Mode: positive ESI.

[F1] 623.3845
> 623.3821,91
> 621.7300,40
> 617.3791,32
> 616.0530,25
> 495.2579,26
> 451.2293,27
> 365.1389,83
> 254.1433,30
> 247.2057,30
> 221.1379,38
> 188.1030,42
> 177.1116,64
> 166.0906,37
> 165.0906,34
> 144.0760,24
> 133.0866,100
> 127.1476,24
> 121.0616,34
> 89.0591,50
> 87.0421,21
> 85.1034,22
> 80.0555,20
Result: Low-mass fragments fit 144.0760 C5H10N3O2+, 127.1476 C9H19+, 89.0591 C4H9O2+. No confident formula. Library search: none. RT 6.1 min.

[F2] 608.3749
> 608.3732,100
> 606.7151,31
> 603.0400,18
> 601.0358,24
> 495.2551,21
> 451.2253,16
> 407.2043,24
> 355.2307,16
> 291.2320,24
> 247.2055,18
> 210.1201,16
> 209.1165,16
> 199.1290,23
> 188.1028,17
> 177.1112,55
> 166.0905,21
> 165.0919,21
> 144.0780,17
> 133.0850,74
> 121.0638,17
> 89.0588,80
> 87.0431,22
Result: Low-mass fragments fit 89.0588 C4H9O2+, 87.0431 C4H7O2+. No confident formula. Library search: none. RT 6.1 min.

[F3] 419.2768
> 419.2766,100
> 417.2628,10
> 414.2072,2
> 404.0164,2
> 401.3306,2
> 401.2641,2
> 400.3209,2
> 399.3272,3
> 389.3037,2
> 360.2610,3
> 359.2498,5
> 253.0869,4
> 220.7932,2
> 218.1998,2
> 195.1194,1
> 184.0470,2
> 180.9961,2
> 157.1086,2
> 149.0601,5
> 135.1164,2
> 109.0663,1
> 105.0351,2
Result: Tentative composition C25H39O5+. This scan alone may not settle the call. RT 5.8 min.

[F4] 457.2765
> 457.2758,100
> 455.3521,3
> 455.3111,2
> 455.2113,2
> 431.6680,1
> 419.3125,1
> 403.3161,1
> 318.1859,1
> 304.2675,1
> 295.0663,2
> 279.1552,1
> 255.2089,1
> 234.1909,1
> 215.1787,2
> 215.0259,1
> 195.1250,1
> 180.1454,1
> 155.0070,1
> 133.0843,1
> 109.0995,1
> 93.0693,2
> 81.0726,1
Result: Tentative composition C22H42NaO8+. This ion alone may not settle the call. RT 5.9 min.

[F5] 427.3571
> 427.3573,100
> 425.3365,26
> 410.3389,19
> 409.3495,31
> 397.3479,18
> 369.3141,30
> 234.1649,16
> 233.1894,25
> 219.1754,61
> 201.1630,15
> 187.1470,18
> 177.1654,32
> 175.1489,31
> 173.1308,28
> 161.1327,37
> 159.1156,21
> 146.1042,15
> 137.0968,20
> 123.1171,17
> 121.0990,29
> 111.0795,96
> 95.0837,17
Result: Composition C29H47O2+; not identified further. RT 5.9 min.

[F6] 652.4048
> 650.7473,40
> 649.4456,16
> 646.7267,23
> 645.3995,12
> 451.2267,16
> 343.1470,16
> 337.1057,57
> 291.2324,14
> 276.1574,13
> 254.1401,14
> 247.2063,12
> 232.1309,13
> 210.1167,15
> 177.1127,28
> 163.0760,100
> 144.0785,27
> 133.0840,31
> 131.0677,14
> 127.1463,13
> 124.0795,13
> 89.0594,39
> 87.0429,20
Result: Tentative composition C35H58NO10+. The call may need more than this one scan. RT 6.1 min.

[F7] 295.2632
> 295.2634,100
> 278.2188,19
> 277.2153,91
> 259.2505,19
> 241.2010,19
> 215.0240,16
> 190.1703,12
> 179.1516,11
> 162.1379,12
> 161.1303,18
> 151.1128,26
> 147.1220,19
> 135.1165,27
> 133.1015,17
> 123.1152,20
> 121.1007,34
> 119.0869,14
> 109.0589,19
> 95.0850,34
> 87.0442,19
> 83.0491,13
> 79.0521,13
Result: Tentative composition C19H35O2+. RT 6.1 min.

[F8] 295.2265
> 295.2256,7 [precursor]
> 278.2178,21
> 277.2148,100 [C18H29O2+ loss of H2O]
> 260.2125,4
> 259.2037,9 [C18H27O+ loss of 2 H2O]
> 235.1680,4 [C15H23O2+ loss of C3H8O]
> 215.0189,7
> 181.1186,5
> 165.1279,7
> 161.1299,5
> 151.1105,28 [C10H15O+]
> 149.1311,5 [C11H17+]
> 136.1174,4
> 135.1201,5
> 121.1003,4 [C9H13+]
> 109.1028,10
> 107.0861,7 [C8H11+]
> 99.0819,4
> 95.0470,8
> 93.0704,7 [C7H9+]
> 81.0689,7 [C6H9+]
> 81.0317,5
Result: Composition C18H31O3+; not identified further. This scan alone may not settle the call. Estimated probability 0.97. RT 6.0 min.

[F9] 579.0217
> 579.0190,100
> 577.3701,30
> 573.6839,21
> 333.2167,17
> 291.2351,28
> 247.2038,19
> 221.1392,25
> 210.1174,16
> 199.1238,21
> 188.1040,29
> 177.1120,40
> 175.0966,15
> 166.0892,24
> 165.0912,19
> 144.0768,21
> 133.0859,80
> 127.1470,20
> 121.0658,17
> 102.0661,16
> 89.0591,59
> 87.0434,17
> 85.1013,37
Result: Low-mass fragments fit 165.0912 C10H13O2+, 133.0859 C6H13O3+, 127.1470 C9H19+, 89.0591 C4H9O2+, 87.0434 C4H7O2+, 85.1013 C6H13+. No confident formula. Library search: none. RT 6.1 min.

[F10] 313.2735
> 313.2770,6
> 296.2696,15
> 295.2631,65 [C19H35O2+ loss of H2O]
> 277.2516,13 [C19H33O+ loss of 2 H2O]
> 259.2416,17 [C19H31+ loss of 3 H2O]
> 237.2209,7 [C16H29O+ loss of C3H8O2]
> 150.0616,6
> 149.0592,100
> 147.1160,7 [C11H15+]
> 135.1173,7 [C10H15+]
> 123.1179,7
> 121.1001,7 [C9H13+]
> 119.0841,7 [C9H11+]
> 113.0588,7 [C6H9O2+]
> 109.1006,14 [C8H13+]
> 105.0339,10
> 97.1001,6 [C7H13+]
> 95.0854,15 [C7H11+]
> 93.0709,7
> 87.0443,7 [C4H7O2+]
> 83.0867,10
> 81.0694,13 [C6H9+]
Result: Composition C19H37O3+; not identified further. Estimated probability 0.95. RT 6.1 min.

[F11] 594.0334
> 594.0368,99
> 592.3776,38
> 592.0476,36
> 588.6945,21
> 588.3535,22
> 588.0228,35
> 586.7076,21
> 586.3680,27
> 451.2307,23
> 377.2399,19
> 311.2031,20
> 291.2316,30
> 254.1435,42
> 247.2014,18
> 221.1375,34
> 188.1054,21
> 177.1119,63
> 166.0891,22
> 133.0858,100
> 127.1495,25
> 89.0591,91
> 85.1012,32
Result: Low-mass fragments fit 133.0858 C6H13O3+, 89.0591 C4H9O2+, 85.1012 C6H13+. No confident formula. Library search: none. RT 6.1 min.

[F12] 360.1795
> 164.0781,11
> 163.0745,100 [C10H11O2+]
> 105.0330,18 [C7H5O+]
Result: Tentatively Di(propylene glycol) dibenzoate, CC(COCC(C)OC(=O)c1ccccc1)OC(=O)c1ccccc1 (C20H22O5, [M+NH4]+). Class: Benzene and substituted derivatives. Estimated probability 0.51. RT 5.9 min.
Candidates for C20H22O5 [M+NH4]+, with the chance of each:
Di(propylene glycol) dibenzoate, CC(COCC(C)OC(=O)c1ccccc1)OC(=O)c1ccccc1, p=51%
2-(2-benzoyloxypropoxy)propyl benzoate, CC(COC(=O)c1ccccc1)OCC(C)OC(=O)c1ccccc1, p=14%
2-(1-benzoyloxypropan-2-yloxy)propyl benzoate, CC(COC(=O)c1ccccc1)OC(C)COC(=O)c1ccccc1, p=6%
3-(3-benzoyloxypropoxy)propyl benzoate, O=C(OCCCOCCCOC(=O)c1ccccc1)c1ccccc1, p=4%
something else, p=25%

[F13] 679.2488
> 367.1405,2
> 366.1401,16
> 365.1353,59
> 339.1113,3
> 338.1078,20
> 337.1037,100 [C18H18NaO5+]
Result: Tentative composition C38H40NaO10+. This ion alone may not settle the call. Estimated probability 0.65. RT 5.8 min.

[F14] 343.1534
> 164.0782,10
> 163.0748,100 [C10H11O2+]
> 105.0331,23 [C7H5O+]
Result: [M+H]+ of C20H22O5; probably Di(propylene glycol) dibenzoate, CC(COCC(C)OC(=O)c1ccccc1)OC(=O)c1ccccc1 or a near isomer. Class: Benzene and substituted derivatives. Estimated probability 0.84. RT 5.9 min.
Candidates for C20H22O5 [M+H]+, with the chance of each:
Di(propylene glycol) dibenzoate, CC(COCC(C)OC(=O)c1ccccc1)OC(=O)c1ccccc1, p=34%
2-(2-benzoyloxypropoxy)propyl benzoate, CC(COC(=O)c1ccccc1)OCC(C)OC(=O)c1ccccc1, p=11%
3-(3-benzoyloxypropoxy)propyl benzoate, O=C(OCCCOCCCOC(=O)c1ccccc1)c1ccccc1, p=10%
2-(1-benzoyloxypropan-2-yloxy)propyl benzoate, CC(COC(=O)c1ccccc1)OC(C)COC(=O)c1ccccc1, p=9%
something else, p=36%

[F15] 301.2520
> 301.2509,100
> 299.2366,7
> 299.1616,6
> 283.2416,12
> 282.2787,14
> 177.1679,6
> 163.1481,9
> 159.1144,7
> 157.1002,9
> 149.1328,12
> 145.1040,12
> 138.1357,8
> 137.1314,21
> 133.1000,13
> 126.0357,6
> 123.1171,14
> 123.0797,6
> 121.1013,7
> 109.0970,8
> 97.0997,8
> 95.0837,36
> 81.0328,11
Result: Tentative composition C21H33O+. RT 5.9 min.

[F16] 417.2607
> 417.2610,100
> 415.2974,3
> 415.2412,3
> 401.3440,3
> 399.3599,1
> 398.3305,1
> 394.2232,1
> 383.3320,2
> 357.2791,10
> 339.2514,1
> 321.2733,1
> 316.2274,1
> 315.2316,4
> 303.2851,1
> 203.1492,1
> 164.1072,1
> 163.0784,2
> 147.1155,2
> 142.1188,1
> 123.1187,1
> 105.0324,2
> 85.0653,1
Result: Tentative composition C23H38NaO5+. This scan alone may not settle the call. RT 6.0 min.

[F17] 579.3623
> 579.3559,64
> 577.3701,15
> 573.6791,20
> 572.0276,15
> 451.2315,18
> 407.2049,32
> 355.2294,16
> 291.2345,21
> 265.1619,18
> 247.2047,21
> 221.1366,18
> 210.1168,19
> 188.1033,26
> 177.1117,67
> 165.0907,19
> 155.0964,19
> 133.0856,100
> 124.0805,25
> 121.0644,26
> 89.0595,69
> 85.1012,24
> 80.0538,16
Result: Low-mass fragments fit 133.0856 C6H13O3+, 121.0644 C8H9O+, 89.0595 C4H9O2+, 85.1012 C6H13+. No confident formula. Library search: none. RT 6.1 min.

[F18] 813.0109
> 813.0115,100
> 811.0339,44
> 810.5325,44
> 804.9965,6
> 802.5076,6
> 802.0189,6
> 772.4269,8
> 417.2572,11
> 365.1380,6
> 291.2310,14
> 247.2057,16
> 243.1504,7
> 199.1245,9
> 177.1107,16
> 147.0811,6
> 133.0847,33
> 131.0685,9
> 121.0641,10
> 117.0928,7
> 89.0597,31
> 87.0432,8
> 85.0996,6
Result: Low-mass fragments fit 89.0597 C4H9O2+, 87.0432 C4H7O2+. No confident formula. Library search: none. RT 6.1 min.

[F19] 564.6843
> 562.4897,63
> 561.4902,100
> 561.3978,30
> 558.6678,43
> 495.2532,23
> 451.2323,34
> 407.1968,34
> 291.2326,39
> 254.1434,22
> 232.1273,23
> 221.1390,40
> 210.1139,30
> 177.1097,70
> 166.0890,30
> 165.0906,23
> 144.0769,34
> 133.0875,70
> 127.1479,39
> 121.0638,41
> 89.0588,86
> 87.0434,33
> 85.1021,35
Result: Low-mass fragments fit 127.1479 C9H19+, 89.0588 C4H9O2+, 87.0434 C4H7O2+. No confident formula. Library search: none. RT 6.1 min.

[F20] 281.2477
> 281.2474,46 [precursor]
> 264.2414,21
> 263.2345,87
> 245.2252,63 [C18H29+ loss of 2 H2O]
> 193.1580,34 [C13H21O+ loss of C5H12O]
> 183.1363,23 [C11H19O2+ loss of C7H14]
> 179.1422,28 [C12H19O+]
> 165.1640,33 [C12H21+]
> 165.1288,22
> 161.1308,34
> 151.1110,27 [C10H15O+]
> 137.1302,20
> 137.0949,33 [C9H13O+]
> 135.1168,33 [C10H15+]
> 133.1002,32 [C10H13+]
> 121.1011,30 [C9H13+]
> 119.0852,33 [C9H11+]
> 111.1159,74 [C8H15+]
> 97.1007,75 [C7H13+]
> 95.0844,46 [C7H11+]
> 83.0852,100 [C6H11+]
> 81.0696,47 [C6H9+]
Result: C18H33O2+; most likely C18H32O2 as [M+H]+. No structure assigned. Class: Fatty Acyls. Estimated probability 0.82. RT 6.0 min.

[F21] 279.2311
> 279.2317,100 [precursor]
> 261.2190,11 [C18H29O+ loss of H2O]
> 243.2068,5
> 223.1653,8
> 209.1512,10
> 195.1341,10
> 191.1428,8 [C13H19O+ loss of C5H12O]
> 173.1337,6
> 151.1445,6
> 151.1120,6 [C10H15O+]
> 149.1327,5 [C11H17+]
> 137.1323,35 [C10H17+]
> 135.1124,9
> 133.1025,7
> 131.0841,6 [C10H11+]
> 123.1177,29
> 121.0995,12
> 109.1016,33 [C8H13+]
> 107.0852,8 [C8H11+]
> 95.0846,68 [C7H11+]
> 83.0871,5
> 81.0694,48 [C6H9+]
Result: Likely the lipid FA 18:3 (C18H30O2, [M+H]+). Estimated probability 0.82. RT 5.8 min.

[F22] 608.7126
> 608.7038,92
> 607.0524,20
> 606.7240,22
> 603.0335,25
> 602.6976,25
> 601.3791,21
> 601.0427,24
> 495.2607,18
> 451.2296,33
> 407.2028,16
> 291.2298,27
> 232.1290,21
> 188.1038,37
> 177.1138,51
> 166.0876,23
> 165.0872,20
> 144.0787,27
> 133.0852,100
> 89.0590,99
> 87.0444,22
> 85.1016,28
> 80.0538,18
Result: Low-mass fragments fit 89.0590 C4H9O2+, 87.0444 C4H7O2+, 85.1016 C6H13+. No confident formula. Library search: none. RT 6.1 min.

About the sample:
Species: Homo sapiens
Mass spectrometer: maXis
Preparation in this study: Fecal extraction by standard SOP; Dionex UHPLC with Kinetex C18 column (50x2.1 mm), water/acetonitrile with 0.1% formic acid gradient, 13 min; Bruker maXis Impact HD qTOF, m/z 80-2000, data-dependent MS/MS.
Material: feces
Data set: Danone fermentation study
Accession: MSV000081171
